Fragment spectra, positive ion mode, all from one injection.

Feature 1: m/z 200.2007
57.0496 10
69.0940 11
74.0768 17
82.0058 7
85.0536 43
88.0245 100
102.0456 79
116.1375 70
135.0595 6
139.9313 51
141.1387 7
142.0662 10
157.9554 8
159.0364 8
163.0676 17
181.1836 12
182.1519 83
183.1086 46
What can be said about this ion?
Best ion formula, uncertain: C12H26NO+. Some main peaks are unassigned, so the spectrum may be mixed. RT 12.6 min.

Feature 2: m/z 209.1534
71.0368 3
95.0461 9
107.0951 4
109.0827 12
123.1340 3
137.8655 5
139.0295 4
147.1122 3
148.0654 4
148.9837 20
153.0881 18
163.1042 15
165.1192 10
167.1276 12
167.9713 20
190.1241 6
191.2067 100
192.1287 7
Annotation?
Best ion formula, uncertain: C13H21O2+. A better scan would help confirm this. Some main peaks are unassigned, so the spectrum may be mixed. RT 12.7 min.

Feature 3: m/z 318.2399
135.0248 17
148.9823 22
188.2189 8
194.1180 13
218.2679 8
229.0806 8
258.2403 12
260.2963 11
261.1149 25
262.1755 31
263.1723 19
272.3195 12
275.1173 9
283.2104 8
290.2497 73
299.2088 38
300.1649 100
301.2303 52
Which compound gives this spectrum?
Composition C18H33NNaO2+; not identified further. This ion alone may not settle the call. Some main peaks are unassigned, so the spectrum may be mixed. RT 12.8 min.

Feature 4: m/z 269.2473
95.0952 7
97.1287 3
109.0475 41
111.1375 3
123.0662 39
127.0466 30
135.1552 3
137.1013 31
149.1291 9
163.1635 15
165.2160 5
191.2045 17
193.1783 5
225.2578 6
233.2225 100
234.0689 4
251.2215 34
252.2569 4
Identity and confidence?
Composition C17H33O2+; not identified further. A better scan would help confirm this. Some main peaks are unassigned, so the spectrum may be mixed. RT 12.8 min.

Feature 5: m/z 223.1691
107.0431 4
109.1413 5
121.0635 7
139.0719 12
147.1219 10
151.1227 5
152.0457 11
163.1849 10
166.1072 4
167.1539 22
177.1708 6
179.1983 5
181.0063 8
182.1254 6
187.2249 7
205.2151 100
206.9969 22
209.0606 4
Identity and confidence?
By mass alone: 167.1539 C10H19N2+, 151.1227 C9H15N2+. No confident formula. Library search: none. RT 12.9 min.

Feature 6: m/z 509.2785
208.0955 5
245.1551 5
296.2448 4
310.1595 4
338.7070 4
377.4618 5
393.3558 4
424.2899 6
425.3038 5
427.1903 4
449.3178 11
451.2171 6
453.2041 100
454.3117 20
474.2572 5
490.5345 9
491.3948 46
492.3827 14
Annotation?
Best ion formula, uncertain: C29H43NaO4P+. This ion alone may not settle the call. RT 12.9 min.

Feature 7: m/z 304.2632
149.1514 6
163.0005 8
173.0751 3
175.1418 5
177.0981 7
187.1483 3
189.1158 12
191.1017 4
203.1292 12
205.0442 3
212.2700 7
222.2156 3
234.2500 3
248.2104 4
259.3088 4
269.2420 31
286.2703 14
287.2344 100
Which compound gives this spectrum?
Composition C20H34NO+; not identified further. A better scan would help confirm this. RT 13.0 min.

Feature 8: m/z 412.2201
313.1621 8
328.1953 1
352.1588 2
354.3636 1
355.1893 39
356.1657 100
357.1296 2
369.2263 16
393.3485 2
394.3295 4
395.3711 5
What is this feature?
Best ion formula, uncertain: C21H31N3NaO4+. This ion alone may not settle the call. Some main peaks are unassigned, so the spectrum may be mixed. RT 13.0 min.

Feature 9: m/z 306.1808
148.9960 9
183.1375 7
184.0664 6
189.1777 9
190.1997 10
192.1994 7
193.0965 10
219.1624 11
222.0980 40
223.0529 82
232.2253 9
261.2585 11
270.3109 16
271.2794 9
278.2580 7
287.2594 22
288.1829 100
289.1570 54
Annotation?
Best ion formula, uncertain: C16H24N3O3+. A better scan would help confirm this. Some main peaks are unassigned, so the spectrum may be mixed. RT 13.0 min.

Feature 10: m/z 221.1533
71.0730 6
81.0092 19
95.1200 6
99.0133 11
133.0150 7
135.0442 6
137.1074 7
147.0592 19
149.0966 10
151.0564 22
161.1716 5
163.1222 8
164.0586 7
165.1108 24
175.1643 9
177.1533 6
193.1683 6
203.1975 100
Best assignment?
Composition C14H21O2+; not identified further. A better scan would help confirm this. Some main peaks are unassigned, so the spectrum may be mixed. RT 13.1 min.

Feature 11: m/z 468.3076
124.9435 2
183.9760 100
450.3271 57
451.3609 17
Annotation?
Best ion formula, uncertain: C22H47NO7P+. A better scan would help confirm this. RT 13.1 min.

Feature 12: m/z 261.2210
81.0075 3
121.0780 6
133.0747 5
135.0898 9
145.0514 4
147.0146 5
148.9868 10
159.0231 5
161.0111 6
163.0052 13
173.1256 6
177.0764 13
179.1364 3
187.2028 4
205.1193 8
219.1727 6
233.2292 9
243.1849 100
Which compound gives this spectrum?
Composition C18H29O+; not identified further. A better scan would help confirm this. Some main peaks are unassigned, so the spectrum may be mixed. RT 13.1 min.

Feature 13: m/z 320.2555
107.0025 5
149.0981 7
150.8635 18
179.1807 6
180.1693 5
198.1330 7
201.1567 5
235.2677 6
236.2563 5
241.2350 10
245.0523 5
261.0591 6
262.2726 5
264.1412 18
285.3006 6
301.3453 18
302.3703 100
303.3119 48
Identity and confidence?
Best ion formula, uncertain: C18H35NNaO2+. This ion alone may not settle the call. Some main peaks are unassigned, so the spectrum may be mixed. RT 13.2 min.

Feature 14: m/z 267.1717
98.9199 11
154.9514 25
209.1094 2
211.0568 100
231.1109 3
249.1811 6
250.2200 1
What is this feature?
Best ion formula, uncertain: C12H28O4P+. Some main peaks are unassigned, so the spectrum may be mixed. RT 13.2 min.

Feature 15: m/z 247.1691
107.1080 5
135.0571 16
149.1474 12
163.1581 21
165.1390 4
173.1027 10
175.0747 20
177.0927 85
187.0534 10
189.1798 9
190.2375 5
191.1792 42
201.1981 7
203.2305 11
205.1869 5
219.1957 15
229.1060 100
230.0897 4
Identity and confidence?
Composition C16H23O2+; not identified further. A better scan would help confirm this. Some main peaks are unassigned, so the spectrum may be mixed. RT 13.3 min.

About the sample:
Organism or sample type: Homo sapiens
Mass spectrometer: LTQ Orbitrap Velos
Run details: time: 7 hours; method: lipidomics, positive mode; material: Calu-3 2B4 cells; treatment: icMERS-CoV infection
Project: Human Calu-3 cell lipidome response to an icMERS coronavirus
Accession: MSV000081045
